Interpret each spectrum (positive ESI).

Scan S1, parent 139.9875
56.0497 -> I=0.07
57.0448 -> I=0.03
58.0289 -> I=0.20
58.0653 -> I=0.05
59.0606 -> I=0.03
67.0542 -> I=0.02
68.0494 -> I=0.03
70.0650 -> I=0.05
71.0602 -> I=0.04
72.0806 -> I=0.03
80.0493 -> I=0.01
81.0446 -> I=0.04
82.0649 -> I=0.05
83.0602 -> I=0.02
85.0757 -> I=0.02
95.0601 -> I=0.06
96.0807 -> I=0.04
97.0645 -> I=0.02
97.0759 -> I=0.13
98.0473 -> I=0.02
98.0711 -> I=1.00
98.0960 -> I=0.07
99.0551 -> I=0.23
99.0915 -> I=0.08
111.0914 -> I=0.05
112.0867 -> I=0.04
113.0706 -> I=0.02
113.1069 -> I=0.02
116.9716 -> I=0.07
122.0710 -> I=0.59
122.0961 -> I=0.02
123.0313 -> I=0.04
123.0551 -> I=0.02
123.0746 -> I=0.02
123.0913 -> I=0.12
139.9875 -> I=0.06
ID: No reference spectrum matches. Formula: undetermined. Eluted at 710 s.

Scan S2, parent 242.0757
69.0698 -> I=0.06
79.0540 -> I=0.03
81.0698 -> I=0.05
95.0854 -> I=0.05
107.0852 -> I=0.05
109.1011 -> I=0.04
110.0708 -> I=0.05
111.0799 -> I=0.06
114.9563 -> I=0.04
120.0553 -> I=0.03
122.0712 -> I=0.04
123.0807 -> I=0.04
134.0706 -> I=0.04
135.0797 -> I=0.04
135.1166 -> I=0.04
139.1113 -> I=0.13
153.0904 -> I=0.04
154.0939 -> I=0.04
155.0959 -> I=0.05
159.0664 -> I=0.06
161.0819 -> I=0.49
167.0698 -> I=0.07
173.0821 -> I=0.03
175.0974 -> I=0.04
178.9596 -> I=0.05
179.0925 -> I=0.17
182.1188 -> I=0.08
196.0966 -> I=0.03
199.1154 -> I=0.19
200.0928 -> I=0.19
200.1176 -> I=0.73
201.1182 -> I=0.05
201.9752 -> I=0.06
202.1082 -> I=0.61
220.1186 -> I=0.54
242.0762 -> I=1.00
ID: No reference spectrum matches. Formula: undetermined. Fragments with one fitting formula: 134.0706 C7H8N3+, 110.0708 C5H8N3+. Eluted at 703 s.

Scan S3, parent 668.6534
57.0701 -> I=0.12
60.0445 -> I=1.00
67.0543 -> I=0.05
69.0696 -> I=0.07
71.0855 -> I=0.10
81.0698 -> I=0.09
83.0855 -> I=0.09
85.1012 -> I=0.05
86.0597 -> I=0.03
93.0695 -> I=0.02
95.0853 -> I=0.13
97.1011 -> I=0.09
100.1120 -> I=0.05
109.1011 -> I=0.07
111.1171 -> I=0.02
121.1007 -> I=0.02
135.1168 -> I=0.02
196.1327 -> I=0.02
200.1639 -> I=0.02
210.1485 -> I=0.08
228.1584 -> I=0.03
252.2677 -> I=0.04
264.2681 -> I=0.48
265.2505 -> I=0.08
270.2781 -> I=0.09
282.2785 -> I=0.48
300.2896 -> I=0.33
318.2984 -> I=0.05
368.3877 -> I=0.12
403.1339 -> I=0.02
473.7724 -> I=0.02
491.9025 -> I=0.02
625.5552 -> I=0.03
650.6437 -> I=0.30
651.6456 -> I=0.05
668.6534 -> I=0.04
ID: Probably Cer 42:0;O3, C42H85NO4, as [M+H]+. Eluted at 701 s.
Annotated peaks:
  m/z 57.0701 C4H9+
  m/z 60.0445 C2H6NO+
  m/z 67.0543 C5H7+
  m/z 69.0696 C5H9+
  m/z 71.0855 C5H11+
  m/z 81.0698 C6H9+
  m/z 83.0855 C6H11+
  m/z 85.1012 C6H13+
  m/z 95.0853 C7H11+
  m/z 97.1011 C7H13+
  m/z 100.1120 C6H14N+
  m/z 109.1011 C8H13+
  m/z 210.1485 C12H20NO2+
  m/z 252.2677 C17H34N+
  m/z 264.2681 C18H34N+
  m/z 270.2781 C17H36NO+
  m/z 282.2785 C18H36NO+
  m/z 300.2896 C18H38NO2+
  m/z 318.2984 C18H40NO3+
  m/z 368.3877 C24H50NO+
  m/z 650.6437 C42H84NO3+ loss of H2O
  m/z 668.6534 precursor

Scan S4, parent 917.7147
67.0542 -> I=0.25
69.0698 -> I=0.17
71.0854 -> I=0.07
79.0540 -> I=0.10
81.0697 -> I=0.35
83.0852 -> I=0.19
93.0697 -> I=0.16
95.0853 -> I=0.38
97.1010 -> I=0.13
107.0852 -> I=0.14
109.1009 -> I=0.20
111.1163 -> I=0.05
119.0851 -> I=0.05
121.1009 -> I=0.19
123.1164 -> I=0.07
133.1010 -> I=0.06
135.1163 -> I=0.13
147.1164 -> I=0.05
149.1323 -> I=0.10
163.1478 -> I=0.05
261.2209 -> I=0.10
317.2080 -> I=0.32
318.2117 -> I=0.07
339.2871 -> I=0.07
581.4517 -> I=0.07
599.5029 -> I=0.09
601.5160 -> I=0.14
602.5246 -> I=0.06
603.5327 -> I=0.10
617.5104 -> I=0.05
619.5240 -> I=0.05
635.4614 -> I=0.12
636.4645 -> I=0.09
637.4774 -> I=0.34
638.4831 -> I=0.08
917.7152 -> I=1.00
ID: Ion formula probably C57H98NaO7+. Eluted at 698 s.
Annotated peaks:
  m/z 67.0542 C5H7+
  m/z 69.0698 C5H9+
  m/z 71.0854 C5H11+
  m/z 79.0540 C6H7+
  m/z 81.0697 C6H9+
  m/z 83.0852 C6H11+
  m/z 93.0697 C7H9+
  m/z 95.0853 C7H11+
  m/z 97.1010 C7H13+
  m/z 107.0852 C8H11+
  m/z 109.1009 C8H13+
  m/z 111.1163 C8H15+
  m/z 119.0851 C9H11+
  m/z 121.1009 C9H13+
  m/z 123.1164 C9H15+
  m/z 133.1010 C10H13+
  m/z 135.1163 C10H15+
  m/z 147.1164 C11H15+
  m/z 149.1323 C11H17+
  m/z 163.1478 C12H19+
  m/z 261.2209 C18H29O+
  m/z 317.2080 C18H30NaO3+
  m/z 339.2871 C19H40NaO3+
  m/z 581.4517 C36H62NaO4+
  m/z 599.5029 C39H67O4+
  m/z 619.5240 C37H72NaO5+
  m/z 635.4614 C39H64NaO5+
  m/z 637.4774 C39H66NaO5+
  m/z 917.7152 precursor

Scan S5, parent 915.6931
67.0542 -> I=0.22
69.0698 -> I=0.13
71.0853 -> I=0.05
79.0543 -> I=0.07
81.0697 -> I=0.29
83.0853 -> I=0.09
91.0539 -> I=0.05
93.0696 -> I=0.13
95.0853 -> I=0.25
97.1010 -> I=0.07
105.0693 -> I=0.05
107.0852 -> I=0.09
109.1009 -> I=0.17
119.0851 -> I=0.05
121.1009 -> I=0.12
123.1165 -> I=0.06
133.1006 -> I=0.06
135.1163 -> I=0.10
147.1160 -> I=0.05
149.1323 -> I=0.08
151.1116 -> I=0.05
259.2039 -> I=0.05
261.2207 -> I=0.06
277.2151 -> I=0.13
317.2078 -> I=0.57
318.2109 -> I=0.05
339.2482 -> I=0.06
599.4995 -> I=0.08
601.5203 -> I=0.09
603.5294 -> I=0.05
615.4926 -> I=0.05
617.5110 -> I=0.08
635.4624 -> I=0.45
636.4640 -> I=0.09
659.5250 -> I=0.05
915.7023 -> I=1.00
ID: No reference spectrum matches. Formula: undetermined. Fragments with one fitting formula: 151.1116 C10H15O+, 149.1323 C11H17+, 147.1160 C11H15+, 135.1163 C10H15+, 133.1006 C10H13+, 123.1165 C9H15+, 121.1009 C9H13+, 119.0851 C9H11+, 109.1009 C8H13+, 107.0852 C8H11+, 105.0693 C8H9+, 97.1010 C7H13+, 95.0853 C7H11+, 93.0696 C7H9+, 91.0539 C7H7+, 83.0853 C6H11+, 81.0697 C6H9+, 79.0543 C6H7+, 71.0853 C5H11+, 69.0698 C5H9+, 67.0542 C5H7+. Eluted at 708 s.

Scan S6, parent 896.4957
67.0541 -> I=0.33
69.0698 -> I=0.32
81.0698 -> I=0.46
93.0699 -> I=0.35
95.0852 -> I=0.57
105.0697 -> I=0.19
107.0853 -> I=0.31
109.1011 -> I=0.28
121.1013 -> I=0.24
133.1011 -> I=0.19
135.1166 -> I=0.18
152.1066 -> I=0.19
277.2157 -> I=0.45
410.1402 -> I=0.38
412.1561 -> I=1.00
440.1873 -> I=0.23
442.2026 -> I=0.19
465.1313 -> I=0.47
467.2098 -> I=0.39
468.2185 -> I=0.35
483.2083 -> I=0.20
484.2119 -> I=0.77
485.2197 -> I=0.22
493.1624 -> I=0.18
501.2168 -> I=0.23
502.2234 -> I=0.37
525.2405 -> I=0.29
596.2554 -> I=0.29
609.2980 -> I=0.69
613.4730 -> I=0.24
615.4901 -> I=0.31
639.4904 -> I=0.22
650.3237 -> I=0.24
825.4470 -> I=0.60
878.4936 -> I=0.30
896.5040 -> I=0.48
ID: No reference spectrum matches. Formula: undetermined. Fragments with one fitting formula: 152.1066 C9H14NO+, 135.1166 C10H15+, 133.1011 C10H13+, 121.1013 C9H13+, 109.1011 C8H13+, 107.0853 C8H11+, 105.0697 C8H9+, 95.0852 C7H11+, 93.0699 C7H9+, 81.0698 C6H9+, 69.0698 C5H9+, 67.0541 C5H7+. Eluted at 705 s.

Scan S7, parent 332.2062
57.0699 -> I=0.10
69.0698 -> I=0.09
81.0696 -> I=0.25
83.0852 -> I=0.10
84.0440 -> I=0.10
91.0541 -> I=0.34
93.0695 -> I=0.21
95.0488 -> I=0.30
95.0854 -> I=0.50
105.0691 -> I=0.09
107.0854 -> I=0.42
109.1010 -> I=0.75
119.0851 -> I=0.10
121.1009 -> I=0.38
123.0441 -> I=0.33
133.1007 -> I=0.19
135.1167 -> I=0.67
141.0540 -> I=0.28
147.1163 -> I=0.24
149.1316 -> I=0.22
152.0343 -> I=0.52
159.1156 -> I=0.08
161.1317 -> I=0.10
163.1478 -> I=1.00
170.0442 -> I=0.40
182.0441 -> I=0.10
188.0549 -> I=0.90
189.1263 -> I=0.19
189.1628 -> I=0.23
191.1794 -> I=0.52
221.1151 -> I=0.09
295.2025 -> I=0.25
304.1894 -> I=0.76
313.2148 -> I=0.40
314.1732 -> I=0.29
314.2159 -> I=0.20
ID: Ion formula probably C16H30NO6+. A better scan would help confirm this. Eluted at 709 s.
Annotated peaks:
  m/z 57.0699 C4H9+
  m/z 69.0698 C5H9+
  m/z 81.0696 C6H9+
  m/z 83.0852 C6H11+
  m/z 84.0440 C4H6NO+
  m/z 91.0541 C7H7+
  m/z 93.0695 C7H9+
  m/z 95.0488 C6H7O+
  m/z 95.0854 C7H11+
  m/z 105.0691 C8H9+
  m/z 107.0854 C8H11+
  m/z 109.1010 C8H13+
  m/z 119.0851 C9H11+
  m/z 121.1009 C9H13+
  m/z 123.0441 C7H7O2+
  m/z 133.1007 C10H13+ loss of C6H17NO6
  m/z 135.1167 C10H15+ loss of C6H15NO6
  m/z 141.0540 C7H9O3+ loss of C9H21NO3
  m/z 147.1163 C11H15+ loss of C5H15NO6
  m/z 149.1316 C11H17+ loss of C5H13NO6
  m/z 152.0343 C7H6NO3+ loss of C9H24O3
  m/z 159.1156 C12H15+ loss of C4H15NO6
  m/z 161.1317 C12H17+ loss of C4H13NO6
  m/z 163.1478 C12H19+ loss of C4H11NO6
  m/z 170.0442 C7H8NO4+ loss of C9H22O2
  m/z 182.0441 C8H8NO4+ loss of C8H22O2
  m/z 188.0549 C7H10NO5+ loss of C9H20O
  m/z 189.1263 C13H17O+ loss of C3H13NO5
  m/z 189.1628 C14H21+ loss of C2H9NO6
  m/z 191.1794 C14H23+ loss of C2H7NO6

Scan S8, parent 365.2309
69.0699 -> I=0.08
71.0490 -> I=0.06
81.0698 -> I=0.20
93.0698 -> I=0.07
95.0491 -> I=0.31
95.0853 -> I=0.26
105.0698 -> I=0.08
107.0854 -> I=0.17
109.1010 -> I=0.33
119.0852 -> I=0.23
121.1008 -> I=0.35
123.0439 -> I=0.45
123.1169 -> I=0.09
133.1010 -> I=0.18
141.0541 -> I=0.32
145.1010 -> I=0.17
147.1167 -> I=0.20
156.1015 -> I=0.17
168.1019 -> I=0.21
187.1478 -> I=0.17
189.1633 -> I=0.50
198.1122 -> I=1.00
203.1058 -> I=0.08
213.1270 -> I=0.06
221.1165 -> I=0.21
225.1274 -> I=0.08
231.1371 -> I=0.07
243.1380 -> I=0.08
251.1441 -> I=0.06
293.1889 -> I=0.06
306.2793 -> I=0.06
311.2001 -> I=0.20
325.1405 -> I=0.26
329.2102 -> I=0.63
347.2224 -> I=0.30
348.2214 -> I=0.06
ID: Likely formula C21H32O5 ([M+H]+, ion C21H33O5+). Eluted at 700 s.
Annotated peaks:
  m/z 69.0699 C5H9+
  m/z 71.0490 C4H7O+
  m/z 81.0698 C6H9+
  m/z 93.0698 C7H9+
  m/z 95.0491 C6H7O+
  m/z 95.0853 C7H11+
  m/z 105.0698 C8H9+
  m/z 107.0854 C8H11+
  m/z 109.1010 C8H13+
  m/z 119.0852 C9H11+
  m/z 121.1008 C9H13+
  m/z 123.0439 C7H7O2+
  m/z 123.1169 C9H15+
  m/z 133.1010 C10H13+
  m/z 141.0541 C7H9O3+
  m/z 145.1010 C11H13+
  m/z 147.1167 C11H15+
  m/z 187.1478 C14H19+ loss of C7H14O5
  m/z 189.1633 C14H21+ loss of C7H12O5
  m/z 203.1058 C13H15O2+ loss of C8H18O3
  m/z 221.1165 C13H17O3+ loss of C8H16O2
  m/z 231.1371 C15H19O2+ loss of C6H14O3
  m/z 293.1889 C21H25O+ loss of H8O4
  m/z 311.2001 C21H27O2+ loss of 3 H2O
  m/z 329.2102 C21H29O3+ loss of 2 H2O

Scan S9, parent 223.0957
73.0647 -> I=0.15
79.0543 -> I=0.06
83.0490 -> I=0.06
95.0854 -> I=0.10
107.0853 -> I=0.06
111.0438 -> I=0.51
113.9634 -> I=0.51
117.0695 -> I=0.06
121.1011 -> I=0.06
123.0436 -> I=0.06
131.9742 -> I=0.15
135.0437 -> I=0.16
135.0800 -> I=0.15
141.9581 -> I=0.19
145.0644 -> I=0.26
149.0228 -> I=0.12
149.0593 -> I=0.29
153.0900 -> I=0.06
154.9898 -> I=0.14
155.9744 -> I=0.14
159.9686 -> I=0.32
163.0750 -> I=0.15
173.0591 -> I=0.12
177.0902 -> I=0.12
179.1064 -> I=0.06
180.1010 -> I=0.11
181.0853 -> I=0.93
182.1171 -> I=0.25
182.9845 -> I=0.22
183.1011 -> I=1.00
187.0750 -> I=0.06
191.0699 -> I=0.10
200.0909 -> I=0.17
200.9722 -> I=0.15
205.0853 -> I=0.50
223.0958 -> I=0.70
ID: Likely formula C12H14O4 ([M+H]+, ion C12H15O4+). Eluted at 708 s.
Annotated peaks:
  m/z 73.0647 C4H9O+ loss of C8H6O3
  m/z 79.0543 C6H7+ loss of C6H8O4
  m/z 83.0490 C5H7O+ loss of C7H8O3
  m/z 95.0854 C7H11+ loss of C5H4O4
  m/z 107.0853 C8H11+ loss of C4H4O4
  m/z 111.0438 C6H7O2+ loss of C6H8O2
  m/z 117.0695 C9H9+ loss of C3H6O4
  m/z 121.1011 C9H13+ loss of C3H2O4
  m/z 123.0436 C7H7O2+ loss of C5H8O2
  m/z 135.0437 C8H7O2+ loss of C4H8O2
  m/z 135.0800 C9H11O+ loss of C3H4O3
  m/z 145.0644 C10H9O+ loss of C2H6O3
  m/z 149.0228 C8H5O3+ loss of C4H10O
  m/z 149.0593 C9H9O2+ loss of C3H6O2
  m/z 153.0900 C9H13O2+ loss of C3H2O2
  m/z 163.0750 C10H11O2+ loss of C2H4O2
  m/z 173.0591 C11H9O2+ loss of CH6O2
  m/z 177.0902 C11H13O2+ loss of CH2O2
  m/z 179.1064 C11H15O2+ loss of CO2
  m/z 181.0853 C10H13O3+ loss of C2H2O
  m/z 187.0750 C12H11O2+ loss of 2 H2O
  m/z 191.0699 C11H11O3+ loss of CH4O
  m/z 205.0853 C12H13O3+ loss of H2O
  m/z 223.0958 precursor

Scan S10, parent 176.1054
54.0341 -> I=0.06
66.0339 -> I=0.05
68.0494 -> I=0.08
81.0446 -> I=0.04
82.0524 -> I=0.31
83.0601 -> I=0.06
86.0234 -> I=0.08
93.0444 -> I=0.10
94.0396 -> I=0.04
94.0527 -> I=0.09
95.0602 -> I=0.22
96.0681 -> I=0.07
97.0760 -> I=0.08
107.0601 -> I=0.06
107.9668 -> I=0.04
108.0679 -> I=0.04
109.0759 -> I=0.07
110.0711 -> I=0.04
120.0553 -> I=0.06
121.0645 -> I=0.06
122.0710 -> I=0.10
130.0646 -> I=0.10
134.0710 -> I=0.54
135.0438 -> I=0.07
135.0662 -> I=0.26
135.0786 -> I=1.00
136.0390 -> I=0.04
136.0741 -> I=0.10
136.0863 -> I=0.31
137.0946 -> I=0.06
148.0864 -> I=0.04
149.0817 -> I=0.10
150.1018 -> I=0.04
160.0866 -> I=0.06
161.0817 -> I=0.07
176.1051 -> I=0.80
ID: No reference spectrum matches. Formula: undetermined. Precursor loses C2H6O to 130.0646. Fragments with one fitting formula: 161.0817 C8H9N4+, 160.0866 C9H10N3+, 149.0817 C7H9N4+, 136.0863 C7H10N3+, 135.0662 C6H7N4+, 134.0710 C7H8N3+, 130.0646 C9H8N+, 122.0710 C6H8N3+, 121.0645 C8H9O+, 120.0553 C6H6N3+, 109.0759 C6H9N2+, 107.0601 C6H7N2+, 68.0494 C4H6N+, 66.0339 C4H4N+, 54.0341 C3H4N+. Eluted at 704 s.

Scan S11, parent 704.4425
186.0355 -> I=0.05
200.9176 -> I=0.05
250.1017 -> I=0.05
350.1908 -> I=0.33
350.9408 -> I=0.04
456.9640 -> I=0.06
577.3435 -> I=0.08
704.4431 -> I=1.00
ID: [M+Na]+ of C36H63N3O9; a weak lead is Enniatin A2, CCC(C)C1C(=O)OC(C(C)C)C(=O)N(C)C(C(C)CC)C(=O)OC(C(C)C)C(=O)N(C)C(CC(C)C)C(=O)OC(C(C)C)C(=O)N1C or something close to it. Eluted at 696 s.
Possible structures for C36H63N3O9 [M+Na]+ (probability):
  51% Enniatin A, CCC(C)C1C(=O)OC(C(C)C)C(=O)N(C)C(C(C)CC)C(=O)OC(C(C)C)C(=O)N(C)C(C(C)CC)C(=O)OC(C(C)C)C(=O)N1C
  11% Enniatin C, CC(C)CC1C(=O)OC(C(C)C)C(=O)N(C)C(CC(C)C)C(=O)OC(C(C)C)C(=O)N(C)C(CC(C)C)C(=O)OC(C(C)C)C(=O)N1C
  7% Enniatin A2, CCC(C)C1C(=O)OC(C(C)C)C(=O)N(C)C(C(C)CC)C(=O)OC(C(C)C)C(=O)N(C)C(CC(C)C)C(=O)OC(C(C)C)C(=O)N1C
  31% something else
Annotated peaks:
  m/z 250.1017 C8H16N3O6+
  m/z 577.3435 C29H50N2NaO8+ loss of C7H13NO
  m/z 704.4431 precursor

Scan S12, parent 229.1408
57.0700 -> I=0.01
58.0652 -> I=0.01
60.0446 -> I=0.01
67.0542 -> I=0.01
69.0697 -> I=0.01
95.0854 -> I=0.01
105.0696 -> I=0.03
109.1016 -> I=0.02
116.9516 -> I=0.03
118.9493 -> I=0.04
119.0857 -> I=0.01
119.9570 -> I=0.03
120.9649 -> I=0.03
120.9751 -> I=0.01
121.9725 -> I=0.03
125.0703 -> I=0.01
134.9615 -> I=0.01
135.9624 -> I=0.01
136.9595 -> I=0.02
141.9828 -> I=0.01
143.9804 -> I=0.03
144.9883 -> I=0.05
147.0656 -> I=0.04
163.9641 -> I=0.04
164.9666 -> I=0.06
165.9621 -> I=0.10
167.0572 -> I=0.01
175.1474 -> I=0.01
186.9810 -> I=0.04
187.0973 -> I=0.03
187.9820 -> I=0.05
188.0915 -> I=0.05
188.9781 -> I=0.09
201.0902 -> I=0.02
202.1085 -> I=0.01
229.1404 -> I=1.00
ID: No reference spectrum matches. Formula: undetermined. Fragments with one fitting formula: 58.0652 C3H8N+, 57.0700 C4H9+. Eluted at 700 s.

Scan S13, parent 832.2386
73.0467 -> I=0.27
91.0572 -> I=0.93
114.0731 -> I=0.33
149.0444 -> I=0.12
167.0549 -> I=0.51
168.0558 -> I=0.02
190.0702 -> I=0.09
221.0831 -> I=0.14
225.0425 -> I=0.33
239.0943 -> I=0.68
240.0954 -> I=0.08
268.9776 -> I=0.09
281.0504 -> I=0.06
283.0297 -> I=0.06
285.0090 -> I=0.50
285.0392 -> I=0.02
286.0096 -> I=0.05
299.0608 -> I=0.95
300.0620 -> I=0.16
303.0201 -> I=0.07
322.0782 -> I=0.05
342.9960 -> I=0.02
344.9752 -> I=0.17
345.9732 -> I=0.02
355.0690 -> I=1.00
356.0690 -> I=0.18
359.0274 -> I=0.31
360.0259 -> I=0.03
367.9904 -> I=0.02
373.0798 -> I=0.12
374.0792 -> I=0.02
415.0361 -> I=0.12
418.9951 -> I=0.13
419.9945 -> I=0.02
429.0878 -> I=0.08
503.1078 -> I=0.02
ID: Reads as siloxane background ion. Eluted at 708 s.

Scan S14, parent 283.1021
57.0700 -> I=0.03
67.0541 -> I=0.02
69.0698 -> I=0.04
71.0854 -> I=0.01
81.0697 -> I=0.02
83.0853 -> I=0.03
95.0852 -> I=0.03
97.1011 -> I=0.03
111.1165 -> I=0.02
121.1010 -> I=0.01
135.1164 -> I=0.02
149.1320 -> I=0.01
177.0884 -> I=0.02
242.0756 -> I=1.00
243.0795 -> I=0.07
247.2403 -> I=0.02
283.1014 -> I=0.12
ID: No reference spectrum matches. Candidate ion formulas, none certain: C14H20ClN2S+, score 0.62; C11H15N4O5+, score 0.11. Top candidate: [M+H]+ of C14H19ClN2S. Under C14H20ClN2S+: peaks explained: 242.0756 C12H17ClNS+, 69.0698 C5H9+. Eluted at 699 s.

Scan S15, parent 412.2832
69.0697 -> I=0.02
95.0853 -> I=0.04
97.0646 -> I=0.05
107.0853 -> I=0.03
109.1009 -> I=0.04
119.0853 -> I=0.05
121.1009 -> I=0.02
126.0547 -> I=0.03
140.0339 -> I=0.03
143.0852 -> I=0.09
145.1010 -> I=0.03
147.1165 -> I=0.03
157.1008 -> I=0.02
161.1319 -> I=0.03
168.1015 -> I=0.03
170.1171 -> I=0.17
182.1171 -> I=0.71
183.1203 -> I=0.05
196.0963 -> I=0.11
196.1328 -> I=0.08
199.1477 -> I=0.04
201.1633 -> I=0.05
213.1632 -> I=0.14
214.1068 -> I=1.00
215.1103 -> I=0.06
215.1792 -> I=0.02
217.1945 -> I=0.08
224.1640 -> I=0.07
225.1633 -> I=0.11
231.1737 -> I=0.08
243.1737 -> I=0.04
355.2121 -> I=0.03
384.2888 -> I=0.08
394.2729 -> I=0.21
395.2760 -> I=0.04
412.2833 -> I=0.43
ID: The ion is C26H38NO3+. Eluted at 702 s.
Annotated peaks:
  m/z 97.0646 C6H9O+
  m/z 109.1009 C8H13+
  m/z 119.0853 C9H11+
  m/z 143.0852 C11H11+
  m/z 170.1171 C9H16NO2+
  m/z 182.1171 C10H16NO2+
  m/z 196.0963 C10H14NO3+
  m/z 196.1328 C11H18NO2+
  m/z 201.1633 C15H21+
  m/z 213.1632 C16H21+ loss of C10H17NO3
  m/z 217.1945 C16H25+ loss of C10H13NO3
  m/z 224.1640 C13H22NO2+ loss of C13H16O
  m/z 225.1633 C17H21+ loss of C9H17NO3
  m/z 231.1737 C16H23O+ loss of C10H15NO2
  m/z 243.1737 C17H23O+ loss of C9H15NO2
  m/z 384.2888 C25H38NO2+ loss of CO
  m/z 394.2729 C26H36NO2+ loss of H2O
  m/z 412.2833 precursor

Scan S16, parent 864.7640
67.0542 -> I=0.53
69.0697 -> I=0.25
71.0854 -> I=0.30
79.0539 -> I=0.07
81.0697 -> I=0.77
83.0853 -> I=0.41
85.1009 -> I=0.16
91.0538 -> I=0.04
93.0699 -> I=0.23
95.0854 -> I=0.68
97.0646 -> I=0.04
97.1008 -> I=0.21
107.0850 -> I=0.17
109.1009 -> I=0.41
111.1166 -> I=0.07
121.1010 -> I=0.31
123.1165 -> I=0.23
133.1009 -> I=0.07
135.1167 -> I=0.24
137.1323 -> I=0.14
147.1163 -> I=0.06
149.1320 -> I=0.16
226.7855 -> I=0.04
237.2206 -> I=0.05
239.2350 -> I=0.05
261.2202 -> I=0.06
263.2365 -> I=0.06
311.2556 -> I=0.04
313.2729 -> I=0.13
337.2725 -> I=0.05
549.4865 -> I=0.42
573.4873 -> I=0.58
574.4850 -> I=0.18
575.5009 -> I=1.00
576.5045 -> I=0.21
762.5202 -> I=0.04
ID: Ion formula probably C53H102NO7+. Eluted at 709 s.
Annotated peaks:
  m/z 67.0542 C5H7+
  m/z 69.0697 C5H9+
  m/z 71.0854 C5H11+
  m/z 79.0539 C6H7+
  m/z 81.0697 C6H9+
  m/z 83.0853 C6H11+
  m/z 85.1009 C6H13+
  m/z 91.0538 C7H7+
  m/z 93.0699 C7H9+
  m/z 95.0854 C7H11+
  m/z 97.0646 C6H9O+
  m/z 97.1008 C7H13+
  m/z 107.0850 C8H11+
  m/z 109.1009 C8H13+
  m/z 111.1166 C8H15+
  m/z 121.1010 C9H13+
  m/z 123.1165 C9H15+
  m/z 133.1009 C10H13+
  m/z 135.1167 C10H15+
  m/z 137.1323 C10H17+
  m/z 147.1163 C11H15+
  m/z 149.1320 C11H17+
  m/z 237.2206 C16H29O+
  m/z 261.2202 C18H29O+
  m/z 263.2365 C18H31O+
  m/z 313.2729 C19H37O3+
  m/z 337.2725 C21H37O3+
  m/z 549.4865 C35H65O4+
  m/z 575.5009 C37H67O4+

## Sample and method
Acquired on: Q Exactive
Sample: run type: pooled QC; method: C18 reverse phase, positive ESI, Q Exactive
Dataset: Chemical and Genetic Fungal Diversity
Keywords: LCMS, ALTERNARIA
